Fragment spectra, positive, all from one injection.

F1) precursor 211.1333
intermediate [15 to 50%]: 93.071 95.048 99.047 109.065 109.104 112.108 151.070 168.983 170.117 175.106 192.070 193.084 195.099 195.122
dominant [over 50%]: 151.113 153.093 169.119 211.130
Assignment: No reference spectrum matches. No confident formula. Losses from the precursor: C2H4O2 to 151.113. By mass alone: 151.113 C10H15O+, 93.071 C7H9+. Retention 144 s.

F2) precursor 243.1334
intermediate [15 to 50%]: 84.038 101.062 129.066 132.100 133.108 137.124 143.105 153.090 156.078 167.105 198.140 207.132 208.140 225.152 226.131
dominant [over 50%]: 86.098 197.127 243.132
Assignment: The ion is C11H19N2O4+. This scan alone may not settle the call. Retention 140 s.

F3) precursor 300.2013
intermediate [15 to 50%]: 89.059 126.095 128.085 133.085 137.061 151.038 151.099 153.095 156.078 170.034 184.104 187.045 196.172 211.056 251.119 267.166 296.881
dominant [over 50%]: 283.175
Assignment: The ion is C12H30NO7+. This scan alone may not settle the call. Some main peaks are unassigned, so the spectrum may be mixed. Retention 125 s.

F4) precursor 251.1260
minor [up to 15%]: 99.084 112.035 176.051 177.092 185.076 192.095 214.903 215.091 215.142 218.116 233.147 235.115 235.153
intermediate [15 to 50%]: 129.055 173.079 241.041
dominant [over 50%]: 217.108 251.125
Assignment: Ion formula probably C12H20NaO4+. This scan alone may not settle the call. Some main peaks are unassigned, so the spectrum may be mixed. Retention 142 s.

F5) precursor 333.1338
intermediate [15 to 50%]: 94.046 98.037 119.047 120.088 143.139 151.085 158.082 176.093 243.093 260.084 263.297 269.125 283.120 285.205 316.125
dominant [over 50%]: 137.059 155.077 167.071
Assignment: Ion formula probably C18H21O6+. This scan alone may not settle the call. Some main peaks are unassigned, so the spectrum may be mixed. Retention 132 s.

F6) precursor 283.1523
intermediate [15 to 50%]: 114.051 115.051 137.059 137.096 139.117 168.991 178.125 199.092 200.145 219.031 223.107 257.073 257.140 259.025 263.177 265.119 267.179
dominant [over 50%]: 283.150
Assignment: Ion formula probably C13H24NaO5+. This spectrum alone may not be enough to confirm it. Some main peaks are unassigned, so the spectrum may be mixed. Retention 138 s.

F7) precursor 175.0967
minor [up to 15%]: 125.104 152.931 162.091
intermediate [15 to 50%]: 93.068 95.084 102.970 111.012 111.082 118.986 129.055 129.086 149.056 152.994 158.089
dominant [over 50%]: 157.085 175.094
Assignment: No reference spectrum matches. No confident formula. Losses from the precursor: H2O to 157.085, C2H6O to 129.055. By mass alone: 111.082 C7H11O+. Retention 167 s.

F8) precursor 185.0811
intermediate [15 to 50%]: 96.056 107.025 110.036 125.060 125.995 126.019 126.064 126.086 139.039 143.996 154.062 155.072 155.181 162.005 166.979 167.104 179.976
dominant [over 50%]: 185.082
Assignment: Assigned ions: 139.039 C7H7O3+, 125.060 C7H9O2+. Ion formula probably C9H13O4+. Retention 134 s.

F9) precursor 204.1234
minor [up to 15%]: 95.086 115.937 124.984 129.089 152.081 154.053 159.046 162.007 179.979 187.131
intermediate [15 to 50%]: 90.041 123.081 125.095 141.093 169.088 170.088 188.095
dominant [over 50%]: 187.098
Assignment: Fragment formulas: 187.098 C9H15O4+, 125.095 C8H13O+, 123.081 C8H11O+. Ion formula probably C9H18NO4+. Some main peaks are unassigned, so the spectrum may be mixed. Retention 148 s.

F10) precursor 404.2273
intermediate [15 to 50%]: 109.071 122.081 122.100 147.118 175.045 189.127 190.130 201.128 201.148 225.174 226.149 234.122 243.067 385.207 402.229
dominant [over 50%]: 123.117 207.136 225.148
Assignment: Ion formula probably C19H34NO8+. This scan alone may not settle the call. Estimated probability 0.69. Retention 147 s.

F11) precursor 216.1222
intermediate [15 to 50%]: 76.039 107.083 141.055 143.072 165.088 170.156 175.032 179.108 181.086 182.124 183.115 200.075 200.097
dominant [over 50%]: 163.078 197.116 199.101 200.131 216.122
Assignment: Main product ions: 181.086 C10H13O3+, 141.055 C7H9O3+, 76.039 C2H6NO2+. Ion formula probably C10H18NO4+. Some main peaks are unassigned, so the spectrum may be mixed. Retention 137 s.

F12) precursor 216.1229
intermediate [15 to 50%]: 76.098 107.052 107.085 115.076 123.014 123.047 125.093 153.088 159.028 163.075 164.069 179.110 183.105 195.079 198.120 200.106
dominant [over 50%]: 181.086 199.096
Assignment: Assigned ions: 199.096 C10H15O4+, 181.086 C10H13O3+, 115.076 C6H11O2+. Ion formula probably C10H18NO4+. Estimated probability 0.89. Retention 138 s.

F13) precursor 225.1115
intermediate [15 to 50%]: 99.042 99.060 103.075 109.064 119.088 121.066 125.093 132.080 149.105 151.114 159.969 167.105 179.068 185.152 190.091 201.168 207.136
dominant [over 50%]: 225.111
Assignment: Ion formula probably C12H17O4+. This spectrum alone may not be enough to confirm it. Some main peaks are unassigned, so the spectrum may be mixed. Retention 125 s.

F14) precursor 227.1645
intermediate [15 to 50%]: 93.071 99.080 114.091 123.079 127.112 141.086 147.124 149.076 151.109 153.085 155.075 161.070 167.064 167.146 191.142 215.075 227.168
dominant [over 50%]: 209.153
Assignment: Assigned ions: 209.153 C13H21O2+, 99.080 C6H11O+. The ion is C13H23O3+. Some main peaks are unassigned, so the spectrum may be mixed. Retention 172 s.

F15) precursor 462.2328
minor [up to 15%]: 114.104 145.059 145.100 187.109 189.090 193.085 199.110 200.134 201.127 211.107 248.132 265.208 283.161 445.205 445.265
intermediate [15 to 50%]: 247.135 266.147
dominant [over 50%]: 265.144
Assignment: Assigned ions: 445.205 C21H33O10+, 265.144 C15H21O4+. Ion formula probably C21H36NO10+. Estimated probability 0.80. Retention 155 s.

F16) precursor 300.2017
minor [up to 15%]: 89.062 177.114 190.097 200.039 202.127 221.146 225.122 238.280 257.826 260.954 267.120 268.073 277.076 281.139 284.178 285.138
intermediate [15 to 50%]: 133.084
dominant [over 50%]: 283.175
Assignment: Ion formula probably C12H30NO7+. This ion alone may not settle the call. Estimated probability 0.77. Retention 132 s.

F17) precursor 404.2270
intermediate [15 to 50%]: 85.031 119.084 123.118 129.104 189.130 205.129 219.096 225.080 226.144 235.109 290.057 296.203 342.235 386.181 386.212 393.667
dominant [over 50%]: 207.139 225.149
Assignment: Ion formula probably C19H34NO8+. This scan alone may not settle the call. Some main peaks are unassigned, so the spectrum may be mixed. Retention 144 s.

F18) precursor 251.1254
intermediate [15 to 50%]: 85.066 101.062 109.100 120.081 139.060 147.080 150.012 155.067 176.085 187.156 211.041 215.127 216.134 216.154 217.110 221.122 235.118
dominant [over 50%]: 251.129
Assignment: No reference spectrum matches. No confident formula. By mass alone: 120.081 C8H10N+, 85.066 C5H9O+. Often a marker: 120.081 (phenylalanine immonium); isomers are possible. Retention 138 s.

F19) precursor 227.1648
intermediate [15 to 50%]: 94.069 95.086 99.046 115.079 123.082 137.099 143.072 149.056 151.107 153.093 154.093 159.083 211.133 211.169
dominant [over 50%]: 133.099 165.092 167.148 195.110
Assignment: Assigned ions: 211.133 C12H19O3+, 165.092 C10H13O2+. Ion formula probably C13H23O3+. Some main peaks are unassigned, so the spectrum may be mixed. Retention 164 s.

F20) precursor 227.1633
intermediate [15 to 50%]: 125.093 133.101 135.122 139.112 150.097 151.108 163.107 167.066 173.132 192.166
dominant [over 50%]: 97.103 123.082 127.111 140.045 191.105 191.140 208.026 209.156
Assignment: Peaks explained: 139.112 C9H15O+, 127.111 C8H15O+. Ion formula probably C13H23O3+. Some main peaks are unassigned, so the spectrum may be mixed. Retention 168 s.

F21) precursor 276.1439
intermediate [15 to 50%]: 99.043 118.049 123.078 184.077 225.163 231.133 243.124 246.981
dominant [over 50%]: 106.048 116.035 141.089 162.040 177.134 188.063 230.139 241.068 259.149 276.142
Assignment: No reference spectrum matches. No confident formula. Losses from the precursor: CH2O2 to 230.139. By mass alone: 118.049 C4H8NO3+, 106.048 C3H8NO3+. Retention 128 s.

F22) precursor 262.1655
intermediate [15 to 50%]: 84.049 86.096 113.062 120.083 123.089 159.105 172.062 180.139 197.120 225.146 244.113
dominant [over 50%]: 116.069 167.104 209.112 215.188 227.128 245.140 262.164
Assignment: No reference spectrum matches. No confident formula. Losses from the precursor: NH3 to 245.140, H2O + NH3 to 227.128. By mass alone: 86.096 C5H12N+. Often a marker: 86.096 (leucine or isoleucine immonium); isomers are possible. Retention 145 s.

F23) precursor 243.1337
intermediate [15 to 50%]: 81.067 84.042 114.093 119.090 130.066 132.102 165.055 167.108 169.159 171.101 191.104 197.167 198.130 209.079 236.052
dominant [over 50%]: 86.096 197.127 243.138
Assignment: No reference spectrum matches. No confident formula. Losses from the precursor: CH2O2 to 197.127. By mass alone: 86.096 C5H12N+. Often a marker: 86.096 (leucine or isoleucine immonium); isomers are possible. Retention 141 s.

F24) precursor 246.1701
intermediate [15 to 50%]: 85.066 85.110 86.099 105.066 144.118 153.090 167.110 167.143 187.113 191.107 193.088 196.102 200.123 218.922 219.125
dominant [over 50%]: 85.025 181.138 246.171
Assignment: Ion formula probably C12H24NO4+. This scan alone may not settle the call. Some main peaks are unassigned, so the spectrum may be mixed. Retention 126 s.

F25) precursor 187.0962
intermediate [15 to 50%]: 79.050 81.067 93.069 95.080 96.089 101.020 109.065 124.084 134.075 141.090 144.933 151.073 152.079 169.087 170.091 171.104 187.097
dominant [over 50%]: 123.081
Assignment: Fragment formulas: 169.087 C9H13O3+, 141.090 C8H13O2+, 123.081 C8H11O+, 109.065 C7H9O+, 93.069 C7H9+. C9H15O4+; most likely C9H14O4 as [M+H]+. No structure assigned. Some main peaks are unassigned, so the spectrum may be mixed. Retention 149 s.

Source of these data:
Source: Homo sapiens
MS platform: maXis
Clinical group: healthy
Treatment: personal products resumed
Method: C18 positive ESI, maXis Q-TOF
Time: week 9
Material: skin swab, Face
Dataset: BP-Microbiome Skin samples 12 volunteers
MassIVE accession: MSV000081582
